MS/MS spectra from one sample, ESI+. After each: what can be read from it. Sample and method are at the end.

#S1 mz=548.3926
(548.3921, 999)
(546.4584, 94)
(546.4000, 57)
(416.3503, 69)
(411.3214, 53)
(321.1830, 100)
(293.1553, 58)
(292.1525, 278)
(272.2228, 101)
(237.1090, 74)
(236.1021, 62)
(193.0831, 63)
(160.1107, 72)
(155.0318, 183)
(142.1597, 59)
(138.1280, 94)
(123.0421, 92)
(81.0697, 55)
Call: Neutral losses: C5H8O4 to 416.3503. Small ions: 142.1597 C9H20N+, 138.1280 C9H16N+, 81.0697 C6H9+. No formula scored well. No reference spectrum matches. It comes off at 22.1 min.

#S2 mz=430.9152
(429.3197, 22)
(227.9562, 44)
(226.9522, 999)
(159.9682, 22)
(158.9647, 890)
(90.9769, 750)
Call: Probably not a sample metabolite as such: salt cluster ion, C6H6O12Na7+. (p = 0.84). It comes off at 27.3 min.

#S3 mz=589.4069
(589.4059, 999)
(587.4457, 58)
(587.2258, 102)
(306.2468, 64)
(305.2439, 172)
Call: The ion is C30H62KO8+. This ion alone may not settle the call. It comes off at 19.8 min.

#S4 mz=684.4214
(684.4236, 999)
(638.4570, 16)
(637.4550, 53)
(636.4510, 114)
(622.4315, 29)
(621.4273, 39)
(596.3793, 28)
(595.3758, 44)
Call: Formula candidates: C36H63NO9P+, score 0.09. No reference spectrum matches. It comes off at 23.9 min.

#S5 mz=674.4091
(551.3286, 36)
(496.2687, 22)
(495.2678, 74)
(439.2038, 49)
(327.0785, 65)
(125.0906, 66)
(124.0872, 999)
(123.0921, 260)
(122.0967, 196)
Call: Small ions: 123.0921 C7H11N2+, 122.0967 C8H12N+. No formula scored well. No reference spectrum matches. It comes off at 22.1 min.

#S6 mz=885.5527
(885.5526, 999) = precursor
(821.6620, 97)
(817.6337, 107)
(576.2681, 103)
(575.2654, 278) = C35H35N4O4+
(547.2704, 98) = C34H35N4O3+
(505.2247, 86) = C31H29N4O3+
(487.2498, 73)
(473.2337, 147)
(462.2362, 71)
(461.2306, 247) = C29H33O5+
(460.2252, 283)
(459.2537, 62)
(459.2180, 213)
(447.2175, 143)
(446.2077, 129) = C26H28N3O4+
(445.2366, 99)
(445.2022, 188)
(434.2429, 71)
(433.2379, 182)
(431.2213, 75)
(431.1873, 134)
Call: Best ion formula, uncertain: C55H73N4O6+. (p = 0.59). It comes off at 26.4 min.
Candidates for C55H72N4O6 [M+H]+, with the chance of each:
  C=CC1=C(C)C2=NC1=CC1=NC(=C(CC)C1=CO)C=C1N=C3C(=C1C)C(=O)C(C(=O)OC)C3=C1NC(=C2)C(C)C1CCC(=O)OCC=C(C)CCCC(C)CCCC(C)CCCC(C)C, p=7%
  C=Cc1c(C)c2cc3nc(c4c5[nH]c(cc6nc(cc1[nH]2)C(C)=C6CC)c(C)c5C(=O)C4C(=O)OC)C(CCC(=O)OCC=C(C)CCCC(C)CCC(=O)C(C)CCCC(C)C)C3C (in silico), p=3%
  none of these, p=90%

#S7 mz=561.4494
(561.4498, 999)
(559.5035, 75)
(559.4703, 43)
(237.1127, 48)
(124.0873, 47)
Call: Best ion formula, uncertain: C33H62NaO5+. This scan alone may not settle the call. It comes off at 23.9 min.

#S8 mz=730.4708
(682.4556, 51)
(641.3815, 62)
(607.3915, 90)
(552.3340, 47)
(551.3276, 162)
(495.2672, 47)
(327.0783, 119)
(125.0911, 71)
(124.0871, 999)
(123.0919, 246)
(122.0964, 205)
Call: Small ions: 123.0919 C7H11N2+, 122.0964 C8H12N+. No formula scored well. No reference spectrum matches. It comes off at 23.1 min.

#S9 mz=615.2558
(615.2592, 52) = precursor
(541.2467, 89)
(540.2437, 415)
(539.2408, 999) = C33H32N4NaO2+
Call: Likely formula C35H36N4O5 ([M+Na]+, ion C35H36N4NaO5+). This ion alone may not settle the call. (p = 0.74). It comes off at 19.6 min.

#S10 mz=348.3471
(276.2616, 46)
(275.2580, 253) = C16H35O3+
(213.2207, 23)
(169.1950, 45) = C12H25+
(113.1322, 40)
(108.0740, 37)
(107.0702, 999) = C4H11O3+
(99.1166, 44) = C7H15+
(90.0633, 23)
(89.0596, 360)
(85.1007, 69) = C6H13+
(71.0854, 78) = C5H11+
Call: Likely formula C20H42O3 ([M+NH4]+, ion C20H46NO3+). (p = 0.75). It comes off at 20.6 min.
Candidates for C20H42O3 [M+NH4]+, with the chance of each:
  2-(2-hexadecoxyethoxy)ethanol, CCCCCCCCCCCCCCCCOCCOCCO, p=45%
  none of these, p=55%

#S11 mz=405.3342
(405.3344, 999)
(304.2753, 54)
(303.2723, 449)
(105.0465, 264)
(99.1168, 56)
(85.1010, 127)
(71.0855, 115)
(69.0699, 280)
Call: Small ions: 99.1168 C7H15+, 85.1010 C6H13+, 71.0855 C5H11+, 69.0699 C5H9+. No formula scored well. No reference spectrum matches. It comes off at 22.5 min.

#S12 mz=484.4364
(484.4356, 214) = precursor
(482.4162, 32)
(384.3476, 78) = C23H46NO3+
(344.3162, 31)
(312.2979, 60)
(311.2950, 331) = C20H39O2+
(175.1522, 45)
(174.1493, 474) = C9H20NO2+
(156.1387, 28)
(143.1263, 80)
(142.1231, 999) = C8H16NO+
(124.1130, 61) = C8H14N+
(123.1166, 30)
(118.0864, 58) = C5H12NO2+
(100.0756, 36)
(86.0604, 45) = C4H8NO+
(85.0653, 28)
(81.0697, 27)
(78.0552, 33)
(74.0604, 48) = C3H8NO+
Call: Best ion formula, uncertain: C29H58NO4+. (p = 0.82). It comes off at 23.0 min.

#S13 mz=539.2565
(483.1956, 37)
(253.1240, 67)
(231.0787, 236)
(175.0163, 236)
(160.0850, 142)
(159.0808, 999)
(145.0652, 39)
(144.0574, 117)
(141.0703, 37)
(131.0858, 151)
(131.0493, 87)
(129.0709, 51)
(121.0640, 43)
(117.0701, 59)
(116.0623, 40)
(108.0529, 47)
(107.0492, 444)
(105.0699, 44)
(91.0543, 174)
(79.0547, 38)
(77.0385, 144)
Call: Small ions: 131.0858 C10H11+, 129.0709 C10H9+, 117.0701 C9H9+, 91.0543 C7H7+, 77.0385 C6H5+. Often a marker: 91.0543 (benzyl or tropylium); isomers are possible. No formula scored well. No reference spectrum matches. It comes off at 19.3 min.

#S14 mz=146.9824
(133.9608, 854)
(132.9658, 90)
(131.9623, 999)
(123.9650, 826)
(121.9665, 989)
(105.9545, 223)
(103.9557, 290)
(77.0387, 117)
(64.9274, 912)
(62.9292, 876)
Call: Reads as inorganic or metal-containing ion. (p = 0.80). It comes off at 27.2 min.

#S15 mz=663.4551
(663.4552, 999) = precursor
(609.3988, 53)
(608.3935, 286)
(607.3916, 770) = C38H56O4P+
(552.3314, 97)
(551.3276, 248) = C34H48O4P+
(439.2039, 62) = C26H32O4P+
(383.1413, 120) = C22H24O4P+
(345.1609, 148) = C20H26O3P+
(327.1511, 66)
(327.0778, 58) = C18H16O4P+
(290.1028, 91)
(289.0989, 449) = C16H18O3P+
(271.0881, 103)
(247.0517, 130) = C13H12O3P+
(233.0361, 54) = C12H10O3P+
(195.0572, 62)
Call: Tentatively Tris(2,4-di-tert-butylphenyl)phosphate, CC(C)(C)c1ccc(OP(=O)(Oc2ccc(C(C)(C)C)cc2C(C)(C)C)Oc2ccc(C(C)(C)C)cc2C(C)(C)C)c(C(C)(C)C)c1 or a related isomer (C42H63O4P, [M+H]+). (p = 0.68). It comes off at 24.7 min.
Candidates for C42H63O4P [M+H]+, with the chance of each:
  Tris(2,4-di-tert-butylphenyl)phosphate, CC(C)(C)c1ccc(OP(=O)(Oc2ccc(C(C)(C)C)cc2C(C)(C)C)Oc2ccc(C(C)(C)C)cc2C(C)(C)C)c(C(C)(C)C)c1, p=26%
  tris(2,4-dibutylphenyl) phosphate, CCCCc1ccc(OP(=O)(Oc2ccc(CCCC)cc2CCCC)Oc2ccc(CCCC)cc2CCCC)c(CCCC)c1, p=14%
  tris(2,3-dibutylphenyl) phosphate, CCCCc1cccc(OP(=O)(Oc2cccc(CCCC)c2CCCC)Oc2cccc(CCCC)c2CCCC)c1CCCC, p=4%
  tris(2,3-ditert-butylphenyl) phosphate, CC(C)(C)c1cccc(OP(=O)(Oc2cccc(C(C)(C)C)c2C(C)(C)C)Oc2cccc(C(C)(C)C)c2C(C)(C)C)c1C(C)(C)C, p=3%
  tris(3,4-ditert-butylphenyl) phosphate, CC(C)(C)c1ccc(OP(=O)(Oc2ccc(C(C)(C)C)c(C(C)(C)C)c2)Oc2ccc(C(C)(C)C)c(C(C)(C)C)c2)cc1C(C)(C)C, p=3%
  none of these, p=50%

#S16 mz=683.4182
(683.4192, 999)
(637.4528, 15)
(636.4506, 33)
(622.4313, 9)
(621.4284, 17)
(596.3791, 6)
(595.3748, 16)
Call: Formula candidates: C42H61NaO4P+, score 0.09. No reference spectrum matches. It comes off at 23.9 min.

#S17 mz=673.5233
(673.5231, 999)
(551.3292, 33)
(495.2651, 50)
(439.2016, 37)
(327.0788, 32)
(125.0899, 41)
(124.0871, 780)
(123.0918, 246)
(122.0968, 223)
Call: Small ions: 123.0918 C7H11N2+, 122.0968 C8H12N+. No formula scored well. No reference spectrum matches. It comes off at 22.1 min.

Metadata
Source: Pseudo-nitzschia multistriata
Mass spectrometer: Bruker Daltonics maXis series
Material: cell pellet endo-metabolites
Medium: artificial sea water
Dataset: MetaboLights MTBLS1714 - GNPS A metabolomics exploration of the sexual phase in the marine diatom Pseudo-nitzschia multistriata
Keywords: GNPS Metabolomics MetaboLights
Repository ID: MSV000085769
